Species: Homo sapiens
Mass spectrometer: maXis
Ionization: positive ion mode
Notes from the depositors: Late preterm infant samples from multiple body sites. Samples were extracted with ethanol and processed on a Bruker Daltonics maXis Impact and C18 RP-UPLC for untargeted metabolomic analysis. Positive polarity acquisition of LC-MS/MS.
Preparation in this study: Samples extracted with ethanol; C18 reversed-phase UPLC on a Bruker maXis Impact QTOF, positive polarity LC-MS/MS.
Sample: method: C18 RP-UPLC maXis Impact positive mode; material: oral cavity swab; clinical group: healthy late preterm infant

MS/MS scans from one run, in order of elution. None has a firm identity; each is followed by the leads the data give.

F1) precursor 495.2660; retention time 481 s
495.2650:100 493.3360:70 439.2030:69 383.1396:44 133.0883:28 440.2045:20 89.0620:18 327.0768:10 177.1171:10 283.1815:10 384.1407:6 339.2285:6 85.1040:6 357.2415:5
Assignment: Composition C30H40O4P+; not identified further.

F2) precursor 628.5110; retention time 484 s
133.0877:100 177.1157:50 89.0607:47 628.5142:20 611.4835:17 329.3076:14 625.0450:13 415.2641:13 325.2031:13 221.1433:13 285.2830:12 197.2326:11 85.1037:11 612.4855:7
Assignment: Neutral losses: NH3 to 611.4835. Fragments with one fitting formula: 89.0607 C4H9O2+. No formula scored well. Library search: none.

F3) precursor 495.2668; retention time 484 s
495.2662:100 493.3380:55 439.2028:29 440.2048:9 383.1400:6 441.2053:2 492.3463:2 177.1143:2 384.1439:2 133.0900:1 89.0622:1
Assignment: Composition C30H40O4P+; not identified further. A better scan would help confirm this.

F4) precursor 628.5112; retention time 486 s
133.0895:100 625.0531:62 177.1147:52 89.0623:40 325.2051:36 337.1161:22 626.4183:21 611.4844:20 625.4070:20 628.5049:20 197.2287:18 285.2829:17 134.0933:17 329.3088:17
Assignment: Neutral losses: NH3 to 611.4844. No formula scored well. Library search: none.

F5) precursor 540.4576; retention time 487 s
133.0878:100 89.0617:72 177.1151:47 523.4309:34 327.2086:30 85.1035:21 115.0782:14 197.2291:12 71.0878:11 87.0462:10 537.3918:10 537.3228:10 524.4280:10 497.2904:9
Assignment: Neutral losses: NH3 to 523.4309. Fragments with one fitting formula: 89.0617 C4H9O2+, 87.0462 C4H7O2+, 85.1035 C6H13+, 71.0878 C5H11+. No formula scored well. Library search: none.

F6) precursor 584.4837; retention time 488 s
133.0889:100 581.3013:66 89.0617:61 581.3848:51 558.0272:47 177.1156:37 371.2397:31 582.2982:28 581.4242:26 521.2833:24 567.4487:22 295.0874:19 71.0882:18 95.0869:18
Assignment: Fragments with one fitting formula: 95.0869 C7H11+, 89.0617 C4H9O2+. No formula scored well. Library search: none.

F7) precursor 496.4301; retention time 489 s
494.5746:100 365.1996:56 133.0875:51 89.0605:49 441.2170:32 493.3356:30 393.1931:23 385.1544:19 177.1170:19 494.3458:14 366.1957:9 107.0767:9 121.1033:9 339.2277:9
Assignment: Fragments with one fitting formula: 121.1033 C9H13+, 89.0605 C4H9O2+. No formula scored well. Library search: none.

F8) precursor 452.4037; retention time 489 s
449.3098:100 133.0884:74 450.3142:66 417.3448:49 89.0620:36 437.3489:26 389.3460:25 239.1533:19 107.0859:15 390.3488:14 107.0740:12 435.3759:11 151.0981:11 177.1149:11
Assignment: Neutral losses: NH3 to 435.3759. Fragments with one fitting formula: 89.0620 C4H9O2+. No formula scored well. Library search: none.

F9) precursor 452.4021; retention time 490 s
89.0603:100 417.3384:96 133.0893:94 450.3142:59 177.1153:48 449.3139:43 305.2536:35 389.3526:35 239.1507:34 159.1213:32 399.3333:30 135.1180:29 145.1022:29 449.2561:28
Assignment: Fragments with one fitting formula: 135.1180 C10H15+, 89.0603 C4H9O2+. No formula scored well. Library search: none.

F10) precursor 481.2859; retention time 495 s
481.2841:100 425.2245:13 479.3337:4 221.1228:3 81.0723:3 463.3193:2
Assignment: Tentative composition C32H37N2O2+. A better scan would help confirm this. Confidence 0.71.
Ranked candidates for C32H36N2O2 [M+H]+: 4-[4-(4-butoxyanilino)phenyl]-N-(4-butoxyphenyl)aniline, CCCCOc1ccc(Nc2ccc(-c3ccc(Nc4ccc(OCCCC)cc4)cc3)cc2)cc1 (6%); CCCCn1c2cc3c(=O)c4c(C)cc(C)cc4n(CCCC)c3cc2c(=O)c2c(C)cc(C)cc21 (5%); 2,5,9-tributyl-12H-quinolino[2,3-b]acridine-7,14-dione, CCCCc1ccc2[nH]c3cc4c(=O)c5cc(CCCC)ccc5n(CCCC)c4cc3c(=O)c2c1 (3%); other (86%)
Peak assignments: m/z 481.2841 precursor; m/z 425.2245 C28H29N2O2+

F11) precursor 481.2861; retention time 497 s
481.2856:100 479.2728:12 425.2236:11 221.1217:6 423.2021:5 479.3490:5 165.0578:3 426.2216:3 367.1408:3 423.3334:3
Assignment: Tentative composition C32H37N2O2+. A better scan would help confirm this.

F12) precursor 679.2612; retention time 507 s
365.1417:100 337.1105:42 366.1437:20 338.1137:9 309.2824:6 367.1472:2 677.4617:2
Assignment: Tentative formulas, best first: C33H43O15+, score 0.46; C31H44NaO15+, score 0.10. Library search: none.

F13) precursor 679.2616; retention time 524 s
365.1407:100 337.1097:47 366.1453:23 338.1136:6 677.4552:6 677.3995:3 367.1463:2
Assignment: Tentative formulas, best first: C33H43O15+, score 0.40. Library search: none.

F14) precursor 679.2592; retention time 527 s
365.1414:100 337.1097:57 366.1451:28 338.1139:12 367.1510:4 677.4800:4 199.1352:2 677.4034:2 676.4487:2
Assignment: Tentative formulas, best first: C33H43O15+, score 0.32; C31H44NaO15+, score 0.08. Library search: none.

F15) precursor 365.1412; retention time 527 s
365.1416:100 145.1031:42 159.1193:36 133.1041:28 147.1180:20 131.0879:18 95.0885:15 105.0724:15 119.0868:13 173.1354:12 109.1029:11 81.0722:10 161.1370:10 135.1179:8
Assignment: Tentative composition C22H21O5+. Confidence 0.64.
Peak assignments: m/z 365.1416 precursor; m/z 159.1193 C12H15+; m/z 147.1180 C11H15+; m/z 145.1031 C11H13+; m/z 135.1179 C10H15+; m/z 131.0879 C10H11+; m/z 119.0868 C9H11+; m/z 109.1029 C8H13+

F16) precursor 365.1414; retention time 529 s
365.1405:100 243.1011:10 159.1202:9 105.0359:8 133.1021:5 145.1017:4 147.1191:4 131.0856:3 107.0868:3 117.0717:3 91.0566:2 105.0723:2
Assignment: Tentative composition C20H22NaO5+. A better scan would help confirm this. Confidence 0.73.
Peak assignments: m/z 365.1405 precursor; m/z 147.1191 C11H15+; m/z 145.1017 C11H13+; m/z 133.1021 C10H13+; m/z 117.0717 C9H9+; m/z 107.0868 C8H11+; m/z 105.0723 C8H9+

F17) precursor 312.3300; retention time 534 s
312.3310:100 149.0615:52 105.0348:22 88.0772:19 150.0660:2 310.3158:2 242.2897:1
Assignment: Composition C20H42NO+; not identified further. A better scan would help confirm this.

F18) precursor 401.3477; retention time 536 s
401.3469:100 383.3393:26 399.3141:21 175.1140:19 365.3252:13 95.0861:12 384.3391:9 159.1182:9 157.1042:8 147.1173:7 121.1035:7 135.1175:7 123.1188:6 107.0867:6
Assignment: Likely formula C27H44O2 ([M+H]+, ion C27H45O2+). A better scan would help confirm this. Confidence 0.87.
Ranked candidates for C27H44O2 [M+H]+: 7-Oxocholesterol, CC(C)CCCC(C)C1CCC2C3C(=O)C=C4CC(O)CCC4(C)C3CCC12C (23%); CC(C)CCCC(C)C1CCC2C3C(=O)C=C4CCCC(O)C4(C)C3CCC12C (7%); CC(C)CCCC(C)C1CCC2C3C(C=O)=C4CC(O)CCC4(C)C3CCC12C (6%); other (64%)
Peak assignments: m/z 401.3469 precursor; m/z 365.3252 C27H41+; m/z 175.1140 C12H15O+; m/z 159.1182 C12H15+; m/z 147.1173 C11H15+; m/z 135.1175 C10H15+; m/z 123.1188 C9H15+; m/z 121.1035 C9H13+; m/z 107.0867 C8H11+; m/z 95.0861 C7H11+

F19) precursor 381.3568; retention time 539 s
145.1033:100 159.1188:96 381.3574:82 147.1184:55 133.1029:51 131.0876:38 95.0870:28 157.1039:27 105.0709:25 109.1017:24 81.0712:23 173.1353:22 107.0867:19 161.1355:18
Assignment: Likely formula C28H48O2 ([M+H-2H2O]+, ion C28H45+). Confidence 0.72.
Peak assignments: m/z 381.3574 precursor; m/z 173.1353 C13H17+; m/z 159.1188 C12H15+; m/z 147.1184 C11H15+; m/z 145.1033 C11H13+; m/z 133.1029 C10H13+; m/z 131.0876 C10H11+; m/z 109.1017 C8H13+; m/z 107.0867 C8H11+; m/z 105.0709 C8H9+; m/z 95.0870 C7H11+; m/z 81.0712 C6H9+

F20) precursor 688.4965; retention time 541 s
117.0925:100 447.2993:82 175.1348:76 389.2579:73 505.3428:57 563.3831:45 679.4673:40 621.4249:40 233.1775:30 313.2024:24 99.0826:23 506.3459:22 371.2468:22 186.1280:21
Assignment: Tentative composition C37H70NO10+. Another ion of the same compound would help confirm this. Confidence 0.52.
Peak assignments: m/z 563.3831 C29H55O10+; m/z 505.3428 C26H49O9+; m/z 447.2993 C23H43O8+; m/z 389.2579 C20H37O7+; m/z 371.2468 C20H35O6+; m/z 313.2024 C17H29O5+; m/z 233.1775 C12H25O4+; m/z 186.1280 C13H16N+; m/z 175.1348 C9H19O3+; m/z 117.0925 C6H13O2+; m/z 99.0826 C6H11O+

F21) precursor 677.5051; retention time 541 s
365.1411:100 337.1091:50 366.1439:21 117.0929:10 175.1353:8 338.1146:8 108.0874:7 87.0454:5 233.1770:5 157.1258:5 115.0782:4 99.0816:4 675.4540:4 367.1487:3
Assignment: Tentative composition C37H70N2NaO7+. A better scan would help confirm this.

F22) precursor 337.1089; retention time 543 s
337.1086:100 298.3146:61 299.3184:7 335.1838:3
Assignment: Tentative composition C18H18NaO5+. A better scan would help confirm this.

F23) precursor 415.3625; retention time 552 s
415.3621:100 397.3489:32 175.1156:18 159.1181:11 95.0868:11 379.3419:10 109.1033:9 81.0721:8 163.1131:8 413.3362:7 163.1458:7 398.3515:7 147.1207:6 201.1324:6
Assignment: Likely formula C28H46O2 ([M+H]+, ion C28H47O2+). A better scan would help confirm this. Confidence 0.76.
Ranked candidates for C28H46O2 [M+H]+: CC(C)C(C)CCC(C)C1CCC2C3C(C=O)=C4CC(O)CCC4(C)C3CCC12C (12%); CC(CCCC(C)(C)C)C1CCC2C3C(=O)C=C4CC(O)CCC4(C)C3CCC12C (7%); 7-Ketocampesterol, CC(C)C(C)CCC(C)C1CCC2C3C(=O)C=C4CC(O)CCC4(C)C3CCC12C (5%); other (76%)
Peak assignments: m/z 415.3621 precursor; m/z 397.3489 C28H45O+; m/z 379.3419 C28H43+; m/z 163.1131 C11H15O+; m/z 159.1181 C12H15+; m/z 109.1033 C8H13+; m/z 95.0868 C7H11+; m/z 81.0721 C6H9+

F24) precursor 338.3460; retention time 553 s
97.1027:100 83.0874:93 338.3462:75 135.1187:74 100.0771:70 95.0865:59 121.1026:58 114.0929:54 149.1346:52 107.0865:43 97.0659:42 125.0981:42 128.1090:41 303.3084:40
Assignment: Likely formula C22H43NO ([M+H]+, ion C22H44NO+). Confidence 0.97.
Peak assignments: m/z 338.3462 precursor; m/z 303.3084 C22H39+; m/z 149.1346 C11H17+; m/z 135.1187 C10H15+; m/z 128.1090 C7H14NO+; m/z 125.0981 C8H13O+; m/z 121.1026 C9H13+; m/z 114.0929 C6H12NO+; m/z 107.0865 C8H11+; m/z 100.0771 C5H10NO+; m/z 97.1027 C7H13+; m/z 97.0659 C6H9O+; m/z 95.0865 C7H11+; m/z 83.0874 C6H11+

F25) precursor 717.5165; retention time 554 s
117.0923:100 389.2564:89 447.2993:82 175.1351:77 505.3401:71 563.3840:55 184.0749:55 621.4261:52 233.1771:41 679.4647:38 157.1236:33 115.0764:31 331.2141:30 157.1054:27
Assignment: Tentative formulas, best first: C39H73O11+, score 0.14. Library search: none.

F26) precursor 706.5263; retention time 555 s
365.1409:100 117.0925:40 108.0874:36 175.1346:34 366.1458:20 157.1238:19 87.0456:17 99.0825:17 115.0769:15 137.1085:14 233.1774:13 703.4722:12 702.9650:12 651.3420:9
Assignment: Fragments with one fitting formula: 137.1085 C8H13N2+, 99.0825 C6H11O+, 87.0456 C4H7O2+. No formula scored well. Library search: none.

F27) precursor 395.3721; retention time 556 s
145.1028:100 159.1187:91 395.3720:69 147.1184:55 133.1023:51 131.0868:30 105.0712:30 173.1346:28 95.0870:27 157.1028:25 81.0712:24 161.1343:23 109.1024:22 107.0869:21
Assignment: Tentative composition C29H47+. A better scan would help confirm this. Confidence 0.86.
Ranked candidates: Ikshusterol, CCC(CCC(C)C1CCC2C3C(O)C=C4CC(O)CCC4(C)C3CCC12C)C(C)C as [M+H-2H2O]+ (15%); Stigmast-4-ene-3,6-diol, CCC(CCC(C)C1CCC2C3CC(O)C4=CC(O)CCC4(C)C3CCC12C)C(C)C as [M+H-2H2O]+ (4%); CCC(CCC(C)C1CCC2C3C=CC4=CC=CCC4(C)C3CCC12C)C(C)C as [M+H]+ (3%); other (78%)
Peak assignments: m/z 395.3720 precursor; m/z 173.1346 C13H17+; m/z 161.1343 C12H17+; m/z 159.1187 C12H15+; m/z 157.1028 C12H13+; m/z 147.1184 C11H15+; m/z 145.1028 C11H13+; m/z 133.1023 C10H13+; m/z 131.0868 C10H11+; m/z 109.1024 C8H13+; m/z 107.0869 C8H11+; m/z 105.0712 C8H9+; m/z 95.0870 C7H11+; m/z 81.0712 C6H9+

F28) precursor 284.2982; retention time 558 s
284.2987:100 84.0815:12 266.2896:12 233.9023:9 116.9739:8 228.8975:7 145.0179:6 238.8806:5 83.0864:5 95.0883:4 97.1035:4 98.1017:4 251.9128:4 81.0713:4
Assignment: Likely formula C18H37NO ([M+H]+, ion C18H38NO+).

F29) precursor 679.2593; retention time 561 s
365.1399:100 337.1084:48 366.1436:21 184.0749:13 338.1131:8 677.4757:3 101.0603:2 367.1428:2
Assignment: Tentative formulas, best first: C33H43O15+, score 0.39; C31H44NaO15+, score 0.10. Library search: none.
